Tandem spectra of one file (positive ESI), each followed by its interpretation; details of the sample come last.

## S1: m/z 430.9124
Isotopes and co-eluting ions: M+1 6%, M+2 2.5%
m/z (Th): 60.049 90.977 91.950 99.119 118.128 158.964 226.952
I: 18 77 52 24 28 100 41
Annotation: Reads as salt cluster ion (C6H6O12Na7+). Eluted at 36.8 min. Collision energy 27.5.

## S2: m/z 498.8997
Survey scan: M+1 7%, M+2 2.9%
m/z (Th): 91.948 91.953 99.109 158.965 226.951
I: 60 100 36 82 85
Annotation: Reads as inorganic or metal-containing ion. Eluted at 36.8 min. Collision energy 27.5.

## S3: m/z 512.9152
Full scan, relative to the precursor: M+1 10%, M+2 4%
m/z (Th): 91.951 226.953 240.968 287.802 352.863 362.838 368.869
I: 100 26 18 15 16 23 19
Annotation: Reads as inorganic or metal-containing ion. Eluted at 36.8 min. Collision energy 27.5.

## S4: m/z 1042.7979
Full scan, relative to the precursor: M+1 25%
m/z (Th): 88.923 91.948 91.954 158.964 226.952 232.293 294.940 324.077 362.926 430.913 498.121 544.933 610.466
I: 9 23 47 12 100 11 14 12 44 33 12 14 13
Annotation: Reads as salt cluster ion (C12H19O31P2Na14+). Eluted at 36.8 min. Collision energy 27.5.

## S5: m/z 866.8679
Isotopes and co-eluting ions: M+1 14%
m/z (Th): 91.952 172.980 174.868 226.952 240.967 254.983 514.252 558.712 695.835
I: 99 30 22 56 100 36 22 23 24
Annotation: Reads as salt cluster ion (C14H16O24Na13+). Eluted at 36.8 min. Collision energy 27.5.

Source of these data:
Mass spectrometer: Thermo Q Exactive Orbitrap
Run type: pooled QC
This injection: chromatography: Reversed phase; Thermo Acclaim C30 (150 x 2.1mm,3um); material: Blood (plasma)
Project: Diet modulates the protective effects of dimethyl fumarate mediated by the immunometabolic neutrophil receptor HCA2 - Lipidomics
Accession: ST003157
